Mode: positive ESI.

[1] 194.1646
105.068/7 <C8H9+ (C3H11N3 lost)>,106.072/6,121.075/17 <C7H9N2+ (C4H11N lost)>,122.082/23,123.090/8,133.075/4,135.091/13 <C8H11N2+ (C3H9N lost)>,139.085/6,165.102/5,177.104/7,177.138/100 <C11H17N2+ (NH3 lost)>,178.143/12,194.166/74 <precursor>
Result: C11H20N3+; most likely C11H19N3 as [M+H]+. No structure assigned. Likely class: Diazines. Estimated probability 0.86. tR 79 s.

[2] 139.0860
78.950/1,80.049/2 <C5H6N+ (C2H5NO lost)>,92.049/1 <C6H6N+ (CH5NO lost)>,94.029/1 <C5H4NO+ (C2H7N lost)>,95.046/4,96.051/2,96.069/2,107.061/1 <C6H7N2+ (CH4O lost)>,109.073/12,110.085/2,111.019/1,111.094/1,115.964/2,120.040/1,121.031/1,121.074/25 <C7H9N2+ (H2O lost)>,122.079/1,139.086/100 <precursor>
Result: C7H11N2O+; most likely C7H10N2O as [M+H]+. No structure assigned. This scan alone may not settle the call. Estimated probability 0.88. tR 74 s.

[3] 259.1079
84.044/24 <C4H6NO+>,84.078/7,86.093/7,91.054/10 <C7H7+>,110.071/10,118.064/11 <C8H8N+>,120.080/100 <C8H10N+>,126.092/6,136.076/6 <C8H10NO+>,142.032/7,143.069/8 <C7H11O3+>,144.081/6 <C10H10N+>,146.060/17 <C9H8NO+>,186.090/9 <C12H12NO+ (C2H3NO2 lost)>,188.071/14 <C11H10NO2+ (C3H5NO lost)>,231.113/27 <C13H15N2O2+ (CO lost)>,245.090/19 <C13H13N2O3+ (CH2 lost)>,259.109/8 <precursor>
Result: Best ion formula, uncertain: C14H15N2O3+. Estimated probability 0.64. tR 76 s.

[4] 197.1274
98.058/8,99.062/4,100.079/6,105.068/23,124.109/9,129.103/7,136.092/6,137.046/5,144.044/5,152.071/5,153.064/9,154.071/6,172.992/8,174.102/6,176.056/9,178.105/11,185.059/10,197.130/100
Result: Best ion formula, uncertain: C10H17N2O2+. This scan alone may not settle the call. tR 74 s.

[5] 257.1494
84.043/14 <C4H6NO+>,86.095/37 <C5H12N+>,100.074/56 <C5H10NO+>,110.070/43,110.094/27,120.080/48 <C8H10N+>,125.070/13 <C6H9N2O+>,130.050/35 <C5H8NO3+>,166.063/13,168.100/18 <C9H14NO2+ (C3H7NO2 lost)>,183.149/21 <C10H19N2O+ (C2H2O3 lost)>,211.144/25 <C11H19N2O2+ (CH2O2 lost)>,229.156/100 <C11H21N2O3+ (CO lost)>,230.159/30,231.114/21,239.140/18 <C12H19N2O3+ (H2O lost)>,251.150/21,257.153/29
Result: C12H21N2O4+; most likely C12H20N2O4 as [M+H]+. No structure assigned. This scan alone may not settle the call. Estimated probability 0.77. tR 69 s.

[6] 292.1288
86.095/8 <C5H12N+>,110.068/7,115.050/19 <C4H7N2O2+>,118.065/12 <C8H8N+>,120.080/8 <C8H10N+>,130.062/13,132.081/15 <C9H10N+>,144.081/15 <C10H10N+>,146.059/46 <C9H8NO+>,158.061/8 <C10H8NO+>,159.092/14 <C10H11N2+>,188.071/100 <C11H10NO2+>,189.074/13,205.096/66 <C11H13N2O2+ (C3H5NO2 lost)>,246.124/17 <C13H16N3O2+ (CH2O2 lost)>,247.118/10,274.115/8 <C14H16N3O3+ (H2O lost)>,292.129/25 <precursor>
Result: [M+H]+ of C14H17N3O4; probably NC(CO)C(=O)NC(Cc1c[nH]c2ccccc12)C(=O)O or a near isomer. Likely class: Carboxylic acids and derivatives. Estimated probability 0.70. tR 75 s.
Chance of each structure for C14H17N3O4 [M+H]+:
- NC(CO)C(=O)NC(Cc1c[nH]c2ccccc12)C(=O)O: 70%
- none of these: 30%

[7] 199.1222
79.053/9 <C6H7+>,83.047/3,83.064/4,86.101/7,91.049/8,105.069/100 <C8H9+ (C5H6N2 lost)>,125.074/5,128.958/5,130.062/4,132.081/4,140.043/4,144.040/4,153.066/27,156.075/5,167.035/5,173.123/3,176.056/12,199.120/44 <precursor>
Result: Tentatively 1-[(3-methylphenyl)methyl]pyridin-1-ium-2-amine, Cc1cccc(C[n+]2ccccc2N)c1 (C13H15N2, [M]+). Likely class: Benzene and substituted derivatives. This scan alone may not settle the call. Estimated probability 0.59. tR 75 s.
Chance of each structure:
- 1-[(3-methylphenyl)methyl]pyridin-1-ium-2-amine, Cc1cccc(C[n+]2ccccc2N)c1 as [M]+: 59%
- 1-[(3-methylphenyl)methyl]pyridin-4-imine, Cc1cccc(Cn2ccc(=N)cc2)c1 as [M]+: 9%
- none of these: 32%

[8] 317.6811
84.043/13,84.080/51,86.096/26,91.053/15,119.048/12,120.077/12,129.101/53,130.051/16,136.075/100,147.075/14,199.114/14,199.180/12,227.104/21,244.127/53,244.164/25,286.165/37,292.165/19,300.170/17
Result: Low-mass fragments fit 86.096 C5H12N+, 84.080 C5H10N+. Possible markers: 86.096 (leucine or isoleucine immonium), 84.080 (lysine or pipecolate immonium). tR 77 s.

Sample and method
Sample origin: Enterococcus faecium
Acquired on: maXis 4G
Study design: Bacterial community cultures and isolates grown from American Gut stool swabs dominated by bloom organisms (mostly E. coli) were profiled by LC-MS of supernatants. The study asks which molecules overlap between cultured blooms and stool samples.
Medium: tryptic soy broth
Material: culture supernatant
Extract: solid-phase extraction, methanol eluate
Project: AMG Bloom Attack
Repository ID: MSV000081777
